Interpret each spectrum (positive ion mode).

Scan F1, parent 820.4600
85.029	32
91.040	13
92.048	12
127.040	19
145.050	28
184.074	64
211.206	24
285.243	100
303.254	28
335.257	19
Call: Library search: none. No formula scored well. By mass alone: 91.040 C3H7O3+, 85.029 C4H5O2+. Elutes at 12.7 min.

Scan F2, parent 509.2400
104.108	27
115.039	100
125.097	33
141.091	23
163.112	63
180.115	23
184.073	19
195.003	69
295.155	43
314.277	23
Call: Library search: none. No formula scored well. By mass alone: 115.039 C5H7O3+, 104.108 C5H14NO+. Often a marker: 104.108 (choline); isomers are possible. Elutes at 12.7 min.

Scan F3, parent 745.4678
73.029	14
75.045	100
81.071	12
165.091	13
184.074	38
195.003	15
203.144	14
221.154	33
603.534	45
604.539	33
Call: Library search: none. No formula scored well. By mass alone: 81.071 C6H9+, 75.045 C3H7O2+, 73.029 C3H5O2+. Elutes at 12.7 min.

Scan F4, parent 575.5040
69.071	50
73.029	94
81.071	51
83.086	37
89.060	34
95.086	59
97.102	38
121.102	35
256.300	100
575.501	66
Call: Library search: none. No formula scored well. By mass alone: 121.102 C9H13+, 97.102 C7H13+, 95.086 C7H11+, 89.060 C4H9O2+, 83.086 C6H11+, 81.071 C6H9+, 73.029 C3H5O2+, 69.071 C5H9+. Often a marker: 89.060 (polyethylene glycol unit); isomers are possible. Elutes at 12.8 min.

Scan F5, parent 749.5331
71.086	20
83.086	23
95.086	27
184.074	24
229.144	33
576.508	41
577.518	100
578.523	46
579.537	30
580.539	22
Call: Peaks explained: 577.518 C37H69O4+, 229.144 C12H21O4+. Best ion formula, uncertain: C40H78O10P+. Elutes at 12.8 min.

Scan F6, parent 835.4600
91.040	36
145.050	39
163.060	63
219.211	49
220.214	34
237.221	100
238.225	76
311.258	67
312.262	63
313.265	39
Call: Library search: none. No formula scored well. By mass alone: 91.040 C3H7O3+. Elutes at 12.8 min.

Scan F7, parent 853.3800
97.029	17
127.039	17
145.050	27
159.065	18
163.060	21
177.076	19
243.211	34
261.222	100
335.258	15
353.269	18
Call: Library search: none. No formula scored well. Elutes at 12.9 min.

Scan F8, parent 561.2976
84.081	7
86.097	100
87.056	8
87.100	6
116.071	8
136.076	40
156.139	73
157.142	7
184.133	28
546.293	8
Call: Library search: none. No formula scored well. By mass alone: 116.071 C5H10NO2+, 87.056 C3H7N2O+, 86.097 C5H12N+, 84.081 C5H10N+. Often a marker: 86.097 (leucine or isoleucine immonium); isomers are possible. Elutes at 13.0 min.

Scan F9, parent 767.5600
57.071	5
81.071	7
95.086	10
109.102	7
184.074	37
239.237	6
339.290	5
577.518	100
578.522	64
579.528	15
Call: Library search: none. No formula scored well. By mass alone: 109.102 C8H13+, 95.086 C7H11+, 81.071 C6H9+. Elutes at 13.1 min.

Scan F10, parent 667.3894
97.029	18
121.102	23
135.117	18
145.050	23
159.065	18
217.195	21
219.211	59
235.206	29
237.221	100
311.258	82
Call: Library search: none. Ranked ion formulas (unconfirmed): C32H59O14+ (92% of fragment height). By mass alone: 135.117 C10H15+, 121.102 C9H13+. Elutes at 13.1 min.

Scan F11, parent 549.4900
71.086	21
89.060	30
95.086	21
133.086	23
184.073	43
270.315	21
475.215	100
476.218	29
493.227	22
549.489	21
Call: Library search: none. No formula scored well. By mass alone: 95.086 C7H11+, 89.060 C4H9O2+, 71.086 C5H11+. Often a marker: 89.060 (polyethylene glycol unit); isomers are possible. Elutes at 13.5 min.

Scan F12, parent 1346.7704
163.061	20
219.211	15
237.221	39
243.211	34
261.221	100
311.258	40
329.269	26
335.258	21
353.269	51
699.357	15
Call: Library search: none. No formula scored well. Elutes at 13.6 min.

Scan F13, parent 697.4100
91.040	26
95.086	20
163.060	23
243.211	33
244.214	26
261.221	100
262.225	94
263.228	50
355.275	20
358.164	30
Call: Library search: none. No formula scored well. By mass alone: 95.086 C7H11+, 91.040 C3H7O3+. Elutes at 13.6 min.

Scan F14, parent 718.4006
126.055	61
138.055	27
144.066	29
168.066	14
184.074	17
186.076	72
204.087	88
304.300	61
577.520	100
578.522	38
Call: Main product ions: 204.087 C8H14NO5+, 186.076 C8H12NO4+. Best ion formula, uncertain: C35H60NO14+. Likely class: Organooxygen compounds. Confidence 0.58. Elutes at 13.7 min.

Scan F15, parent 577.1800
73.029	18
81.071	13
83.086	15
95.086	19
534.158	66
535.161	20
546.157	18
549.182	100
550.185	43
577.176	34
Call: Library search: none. No formula scored well. By mass alone: 95.086 C7H11+, 83.086 C6H11+, 81.071 C6H9+, 73.029 C3H5O2+. Elutes at 13.9 min.

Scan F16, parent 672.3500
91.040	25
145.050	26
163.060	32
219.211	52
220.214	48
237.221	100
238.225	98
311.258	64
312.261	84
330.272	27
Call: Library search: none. No formula scored well. By mass alone: 91.040 C3H7O3+. Elutes at 14.0 min.

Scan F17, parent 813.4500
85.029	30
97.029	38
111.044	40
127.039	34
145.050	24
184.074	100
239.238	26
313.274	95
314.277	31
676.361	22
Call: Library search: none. No formula scored well. By mass alone: 85.029 C4H5O2+. Elutes at 14.0 min.

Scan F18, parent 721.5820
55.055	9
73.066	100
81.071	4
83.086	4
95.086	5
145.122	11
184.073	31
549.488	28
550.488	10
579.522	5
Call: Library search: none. No formula scored well. By mass alone: 95.086 C7H11+, 73.066 C4H9O+, 55.055 C4H7+. Elutes at 14.1 min.

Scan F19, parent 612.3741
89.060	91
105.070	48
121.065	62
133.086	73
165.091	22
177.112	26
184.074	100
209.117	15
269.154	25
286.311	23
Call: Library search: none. Ranked ion formulas (unconfirmed): C32H54NO10+ (89% of fragment height). Top candidate: [M+NH4]+ of C32H50O10. By mass alone: 105.070 C8H9+, 89.060 C4H9O2+. Often a marker: 89.060 (polyethylene glycol unit); isomers are possible. Elutes at 14.2 min.

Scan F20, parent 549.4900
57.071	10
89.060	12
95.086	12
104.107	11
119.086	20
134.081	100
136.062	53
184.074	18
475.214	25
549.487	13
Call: Peaks explained: 119.086 C9H11+, 95.086 C7H11+, 57.071 C4H9+. Best ion formula, uncertain: C35H65O4+. Some main peaks are unassigned, so the spectrum may be mixed. Elutes at 14.3 min.

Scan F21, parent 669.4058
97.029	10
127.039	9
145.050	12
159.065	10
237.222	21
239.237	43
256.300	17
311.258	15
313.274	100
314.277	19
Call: Best ion formula, uncertain: C32H61O14+. Confidence 0.58. Elutes at 14.4 min.

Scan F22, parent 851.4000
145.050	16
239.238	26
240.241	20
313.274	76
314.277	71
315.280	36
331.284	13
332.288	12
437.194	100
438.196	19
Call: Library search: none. No formula scored well. Elutes at 14.4 min.

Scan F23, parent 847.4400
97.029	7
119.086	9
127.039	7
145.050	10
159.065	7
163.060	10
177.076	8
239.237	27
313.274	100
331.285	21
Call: Fragments: 239.237 C16H31O+, 163.060 C6H11O5+, 145.050 C6H9O4+, 119.086 C9H11+. Best ion formula, uncertain: C48H59N6O8+. Confidence 0.63. Elutes at 14.4 min.

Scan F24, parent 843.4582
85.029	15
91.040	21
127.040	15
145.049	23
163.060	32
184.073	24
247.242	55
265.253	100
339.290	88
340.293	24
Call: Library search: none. No formula scored well. By mass alone: 91.040 C3H7O3+, 85.029 C4H5O2+. Elutes at 14.6 min.

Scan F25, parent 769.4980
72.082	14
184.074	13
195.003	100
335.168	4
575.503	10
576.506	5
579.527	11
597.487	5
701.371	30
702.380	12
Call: Likely formula C40H75O10P ([M+Na]+, ion C40H75NaO10P+). Confidence 0.76. Elutes at 14.6 min.

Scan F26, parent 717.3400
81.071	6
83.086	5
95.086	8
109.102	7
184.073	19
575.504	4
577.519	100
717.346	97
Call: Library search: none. No formula scored well. By mass alone: 109.102 C8H13+, 95.086 C7H11+, 83.086 C6H11+, 81.071 C6H9+. Elutes at 14.6 min.

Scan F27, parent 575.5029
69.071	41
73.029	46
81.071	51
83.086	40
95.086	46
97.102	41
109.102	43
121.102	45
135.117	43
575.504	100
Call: Fragment formulas: 135.117 C10H15+, 121.102 C9H13+, 109.102 C8H13+, 95.086 C7H11+, 81.071 C6H9+, 73.029 C3H5O2+. Best ion formula, uncertain: C37H67O4+. Confidence 0.82. Elutes at 14.6 min.

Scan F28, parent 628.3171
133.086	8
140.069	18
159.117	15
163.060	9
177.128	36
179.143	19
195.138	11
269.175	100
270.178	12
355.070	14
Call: Fragment formulas: 269.175 C15H25O4+, 179.143 C12H19O+, 177.128 C12H17O+. Likely formula C27H46O15 ([M+NH4]+, ion C27H50NO15+). Confidence 0.80. Elutes at 14.7 min.

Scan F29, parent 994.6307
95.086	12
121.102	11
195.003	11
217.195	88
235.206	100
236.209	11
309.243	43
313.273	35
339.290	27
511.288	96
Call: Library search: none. No formula scored well. By mass alone: 121.102 C9H13+, 95.086 C7H11+. Elutes at 14.7 min.

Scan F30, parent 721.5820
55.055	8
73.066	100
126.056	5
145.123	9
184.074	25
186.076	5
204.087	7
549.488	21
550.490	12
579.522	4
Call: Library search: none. No formula scored well. By mass alone: 73.066 C4H9O+, 55.055 C4H7+. Elutes at 14.8 min.

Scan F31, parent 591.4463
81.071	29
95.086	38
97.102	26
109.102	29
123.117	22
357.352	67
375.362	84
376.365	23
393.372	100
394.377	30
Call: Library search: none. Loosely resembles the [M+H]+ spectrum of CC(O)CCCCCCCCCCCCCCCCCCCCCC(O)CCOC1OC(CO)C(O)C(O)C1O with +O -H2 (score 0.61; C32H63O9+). No formula scored well. By mass alone: 123.117 C9H15+, 109.102 C8H13+, 97.102 C7H13+, 95.086 C7H11+, 81.071 C6H9+. Elutes at 14.8 min.

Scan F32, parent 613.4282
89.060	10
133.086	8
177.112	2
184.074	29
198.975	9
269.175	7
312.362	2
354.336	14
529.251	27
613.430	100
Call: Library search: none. No formula scored well. By mass alone: 89.060 C4H9O2+. Often a marker: 89.060 (polyethylene glycol unit); isomers are possible. Elutes at 14.8 min.

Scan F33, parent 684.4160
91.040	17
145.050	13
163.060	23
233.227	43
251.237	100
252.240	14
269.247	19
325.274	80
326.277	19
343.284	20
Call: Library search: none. No formula scored well. By mass alone: 91.040 C3H7O3+. Elutes at 14.9 min.

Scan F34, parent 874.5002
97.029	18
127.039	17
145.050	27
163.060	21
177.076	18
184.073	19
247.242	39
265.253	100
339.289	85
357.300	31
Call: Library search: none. No formula scored well. Elutes at 15.0 min.

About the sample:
Species: Nostoc punctiforme
Acquired on: Q Exactive
Preparation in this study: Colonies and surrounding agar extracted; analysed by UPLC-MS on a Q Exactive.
Study design: Nostoc punctiforme wild type and a pks2 knockout mutant were grown on nitrogen-replete (BG11) and nitrogen-free (BG110) agar. Colonies and surrounding agar were extracted to compare metabolite profiles between mutant and wild type.
Sample: extract: colony and surrounding agar; strain: ATCC 29133 (PCC 73102); genotype: pks2 knockout
Project: Nostoc punctiforme ATCC 29133
